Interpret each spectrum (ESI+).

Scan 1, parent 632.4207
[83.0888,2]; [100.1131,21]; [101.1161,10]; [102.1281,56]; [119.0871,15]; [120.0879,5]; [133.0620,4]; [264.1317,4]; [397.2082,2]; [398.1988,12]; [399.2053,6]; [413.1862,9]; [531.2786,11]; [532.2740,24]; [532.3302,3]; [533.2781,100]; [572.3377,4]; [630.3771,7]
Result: Fragments with one fitting formula: 102.1281 C6H16N+, 100.1131 C6H14N+. No confident formula. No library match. Eluted at 2.8 min.

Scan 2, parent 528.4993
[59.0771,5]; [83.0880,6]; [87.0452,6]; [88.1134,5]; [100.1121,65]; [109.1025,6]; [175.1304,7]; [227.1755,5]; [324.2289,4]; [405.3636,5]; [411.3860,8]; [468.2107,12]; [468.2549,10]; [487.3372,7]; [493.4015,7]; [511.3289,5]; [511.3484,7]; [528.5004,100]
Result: Fragments with one fitting formula: 100.1121 C6H14N+, 87.0452 C4H7O2+. Ranked ion formulas (unconfirmed): C32H66NO4+, score 0.13. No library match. Eluted at 4.6 min.

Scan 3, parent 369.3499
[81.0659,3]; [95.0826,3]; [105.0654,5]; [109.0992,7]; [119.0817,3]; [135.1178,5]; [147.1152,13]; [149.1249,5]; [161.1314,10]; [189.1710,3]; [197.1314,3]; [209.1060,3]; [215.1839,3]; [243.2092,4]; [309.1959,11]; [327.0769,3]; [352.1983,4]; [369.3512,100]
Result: Best ion formula, uncertain: C27H45+. Eluted at 3.0 min.

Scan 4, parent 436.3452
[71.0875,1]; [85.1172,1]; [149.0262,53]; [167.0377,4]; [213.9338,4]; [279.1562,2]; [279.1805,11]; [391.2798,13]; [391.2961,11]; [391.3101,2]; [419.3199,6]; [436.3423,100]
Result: Precursor loses NH3 to 419.3199. No confident formula. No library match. Eluted at 5.3 min.

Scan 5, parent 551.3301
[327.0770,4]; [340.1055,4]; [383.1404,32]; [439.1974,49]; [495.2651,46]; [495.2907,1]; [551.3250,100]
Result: The ion is C34H48O4P+. Eluted at 5.7 min.
Peak formulas, by exact mass: m/z 551.3250 C34H48O4P+ (precursor); m/z 495.2651 C30H40O4P+ loss of C4H8; m/z 383.1404 C22H24O4P+; m/z 327.0770 C18H16O4P+

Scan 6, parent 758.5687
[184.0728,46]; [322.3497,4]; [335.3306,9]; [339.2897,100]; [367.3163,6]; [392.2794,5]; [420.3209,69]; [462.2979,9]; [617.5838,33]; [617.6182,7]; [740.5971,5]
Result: Likely the lipid PC 34:2 (C42H80NO8P, [M+H]+). Eluted at 8.2 min.
Peak formulas, by exact mass: m/z 617.5838 C41H77O3+; m/z 462.2979 C23H45NO6P+; m/z 392.2794 C23H38NO4+; m/z 339.2897 C21H39O3+; m/z 335.3306 C23H43O+; m/z 184.0728 C5H15NO4P+

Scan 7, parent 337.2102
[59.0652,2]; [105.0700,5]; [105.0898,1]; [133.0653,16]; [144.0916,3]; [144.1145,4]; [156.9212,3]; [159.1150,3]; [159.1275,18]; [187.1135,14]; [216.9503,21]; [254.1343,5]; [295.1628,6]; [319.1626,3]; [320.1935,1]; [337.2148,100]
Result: Precursor loses C3H6 to 295.1628. Fragments with one fitting formula: 105.0700 C8H9+. No confident formula. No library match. Eluted at 1.0 min.

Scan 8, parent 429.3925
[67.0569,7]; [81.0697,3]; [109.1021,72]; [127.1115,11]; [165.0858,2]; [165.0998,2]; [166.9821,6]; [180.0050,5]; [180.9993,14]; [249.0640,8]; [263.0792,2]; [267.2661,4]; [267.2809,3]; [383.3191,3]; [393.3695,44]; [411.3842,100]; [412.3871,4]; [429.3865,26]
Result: Best ion formula, uncertain: C26H53O4+. Another ion of the same compound would help confirm this. Eluted at 4.6 min.
Peak formulas, by exact mass: m/z 411.3842 C26H51O3+ loss of H2O; m/z 127.1115 C8H15O+; m/z 109.1021 C8H13+

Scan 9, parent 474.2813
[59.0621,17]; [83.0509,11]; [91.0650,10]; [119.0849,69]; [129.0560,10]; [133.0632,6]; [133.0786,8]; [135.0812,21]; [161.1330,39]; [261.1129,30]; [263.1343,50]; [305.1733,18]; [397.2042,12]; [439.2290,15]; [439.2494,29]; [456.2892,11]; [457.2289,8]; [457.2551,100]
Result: Precursor loses NH3 to 457.2551. Fragments with one fitting formula: 161.1330 C12H17+, 135.0812 C9H11O+. No confident formula. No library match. Eluted at 1.1 min.

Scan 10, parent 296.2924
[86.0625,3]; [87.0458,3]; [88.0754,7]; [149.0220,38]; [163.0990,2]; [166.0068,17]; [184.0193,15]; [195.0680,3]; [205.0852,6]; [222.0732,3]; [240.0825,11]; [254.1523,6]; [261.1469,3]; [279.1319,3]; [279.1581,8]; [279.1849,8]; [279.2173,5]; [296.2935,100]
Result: Fragments with one fitting formula: 88.0754 C4H10NO+. No confident formula. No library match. Eluted at 3.5 min.

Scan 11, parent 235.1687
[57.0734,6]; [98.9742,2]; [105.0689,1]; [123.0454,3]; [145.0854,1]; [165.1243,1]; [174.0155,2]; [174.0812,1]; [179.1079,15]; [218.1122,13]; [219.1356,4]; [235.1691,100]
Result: Best ion formula, uncertain: C15H23O2+. The call may need more than this one scan. Eluted at 1.2 min.

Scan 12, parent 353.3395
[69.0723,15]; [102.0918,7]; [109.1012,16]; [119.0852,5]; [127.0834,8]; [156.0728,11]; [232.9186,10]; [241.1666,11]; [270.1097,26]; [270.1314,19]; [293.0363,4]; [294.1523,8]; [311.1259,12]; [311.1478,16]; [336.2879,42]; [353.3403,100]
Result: Fragments with one fitting formula: 119.0852 C9H11+, 109.1012 C8H13+, 102.0918 C5H12NO+. No confident formula. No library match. Eluted at 2.8 min.

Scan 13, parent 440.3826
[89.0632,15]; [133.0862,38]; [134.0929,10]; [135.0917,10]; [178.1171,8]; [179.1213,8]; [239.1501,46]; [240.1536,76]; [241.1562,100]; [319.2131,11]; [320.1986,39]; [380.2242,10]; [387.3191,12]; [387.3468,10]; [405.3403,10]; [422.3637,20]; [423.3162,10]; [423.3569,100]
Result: Precursor loses NH3 to 423.3569. Fragments with one fitting formula: 135.0917 C8H11N2+. No confident formula. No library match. Eluted at 2.1 min.

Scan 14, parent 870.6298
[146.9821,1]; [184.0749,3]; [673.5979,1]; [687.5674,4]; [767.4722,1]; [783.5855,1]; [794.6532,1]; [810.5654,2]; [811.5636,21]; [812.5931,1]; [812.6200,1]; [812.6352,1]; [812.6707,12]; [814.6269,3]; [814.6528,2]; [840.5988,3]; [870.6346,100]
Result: Ion C50H90NNaO7P+, likely [M+Na]+ of C50H90NO7P; structure open. Class: Glycerophospholipids. Eluted at 7.4 min.
Peak formulas, by exact mass: m/z 870.6346 C50H90NNaO7P+ (precursor); m/z 840.5988 C49H86NaO7P+•; m/z 811.5636 C47H81NaO7P+ loss of C3H9N; m/z 184.0749 C12H10NO+

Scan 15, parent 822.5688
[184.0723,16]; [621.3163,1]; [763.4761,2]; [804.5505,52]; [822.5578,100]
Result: Likely the lipid PC 38:6;O (C46H80NO9P, [M+H]+). Eluted at 4.8 min.
Peak formulas, by exact mass: m/z 822.5578 C46H81NO9P+ (precursor); m/z 804.5505 C46H79NO8P+ loss of H2O; m/z 184.0723 C5H15NO4P+

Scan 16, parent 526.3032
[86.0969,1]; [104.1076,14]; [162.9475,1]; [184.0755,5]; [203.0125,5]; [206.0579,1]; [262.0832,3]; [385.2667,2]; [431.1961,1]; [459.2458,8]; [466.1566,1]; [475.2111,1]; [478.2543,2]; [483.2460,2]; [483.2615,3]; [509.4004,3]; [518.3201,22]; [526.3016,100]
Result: Fragments with one fitting formula: 104.1076 C5H14NO+, 86.0969 C5H12N+. No confident formula. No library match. Eluted at 1.6 min.

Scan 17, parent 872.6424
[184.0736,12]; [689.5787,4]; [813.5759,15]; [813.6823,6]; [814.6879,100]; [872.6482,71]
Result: The ion is C50H92NNaO7P+. Eluted at 7.8 min.

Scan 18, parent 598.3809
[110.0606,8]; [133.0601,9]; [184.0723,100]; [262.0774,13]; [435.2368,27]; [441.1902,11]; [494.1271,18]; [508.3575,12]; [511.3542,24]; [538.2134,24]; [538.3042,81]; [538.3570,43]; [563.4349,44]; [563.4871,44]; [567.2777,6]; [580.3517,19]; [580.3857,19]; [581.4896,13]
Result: Fragments with one fitting formula: 110.0606 C6H8NO+. No confident formula. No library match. Eluted at 2.1 min.

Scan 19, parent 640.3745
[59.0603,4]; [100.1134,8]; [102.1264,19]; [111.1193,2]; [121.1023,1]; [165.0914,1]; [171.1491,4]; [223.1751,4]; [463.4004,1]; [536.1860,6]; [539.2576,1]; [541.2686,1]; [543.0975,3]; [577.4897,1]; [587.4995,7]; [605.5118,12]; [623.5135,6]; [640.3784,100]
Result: Fragments with one fitting formula: 121.1023 C9H13+, 59.0603 C2H7N2+. No confident formula. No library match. Eluted at 3.0 min.

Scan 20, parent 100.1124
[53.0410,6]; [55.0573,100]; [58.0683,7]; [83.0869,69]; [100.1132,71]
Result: The ion is C6H14N+. Eluted at 8.9 min.

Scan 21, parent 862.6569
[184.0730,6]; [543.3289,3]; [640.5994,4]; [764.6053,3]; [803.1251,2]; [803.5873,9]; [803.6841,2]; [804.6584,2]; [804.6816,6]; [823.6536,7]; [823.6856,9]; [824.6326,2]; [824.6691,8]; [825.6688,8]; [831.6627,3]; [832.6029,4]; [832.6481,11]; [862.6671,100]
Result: Precursor loses CH2O to 832.6481, C3H9N to 803.5873. No confident formula. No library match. Eluted at 7.9 min.

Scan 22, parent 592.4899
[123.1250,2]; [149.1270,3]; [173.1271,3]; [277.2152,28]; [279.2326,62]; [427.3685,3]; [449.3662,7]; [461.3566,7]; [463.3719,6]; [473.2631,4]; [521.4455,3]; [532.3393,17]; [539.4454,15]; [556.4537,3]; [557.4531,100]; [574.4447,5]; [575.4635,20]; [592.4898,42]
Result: Precursor loses NH3 to 575.4635, H2O + NH3 to 557.4531. No confident formula. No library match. Eluted at 1.7 min.

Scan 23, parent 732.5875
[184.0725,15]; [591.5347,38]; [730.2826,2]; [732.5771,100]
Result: Ion C41H83NO7P+, likely [M+H]+ of C41H82NO7P; structure open. Eluted at 7.0 min.
Peak formulas, by exact mass: m/z 591.5347 C38H71O4+; m/z 184.0725 C5H15NO4P+

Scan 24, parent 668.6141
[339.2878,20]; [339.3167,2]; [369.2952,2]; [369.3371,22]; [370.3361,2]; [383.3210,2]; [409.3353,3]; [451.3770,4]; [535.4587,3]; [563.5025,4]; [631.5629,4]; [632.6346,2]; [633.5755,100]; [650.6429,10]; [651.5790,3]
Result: Best ion formula, uncertain: C41H82NO5+. This scan alone may not settle the call. Eluted at 8.6 min.

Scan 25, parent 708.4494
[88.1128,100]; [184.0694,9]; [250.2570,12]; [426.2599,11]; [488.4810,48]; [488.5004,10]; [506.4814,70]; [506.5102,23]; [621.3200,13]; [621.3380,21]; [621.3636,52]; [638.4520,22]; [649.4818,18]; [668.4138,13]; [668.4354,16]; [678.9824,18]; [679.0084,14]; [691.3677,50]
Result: Fragments with one fitting formula: 88.1128 C5H14N+. No confident formula. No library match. Eluted at 5.4 min.

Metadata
Source given for the study: Homo sapiens
Study: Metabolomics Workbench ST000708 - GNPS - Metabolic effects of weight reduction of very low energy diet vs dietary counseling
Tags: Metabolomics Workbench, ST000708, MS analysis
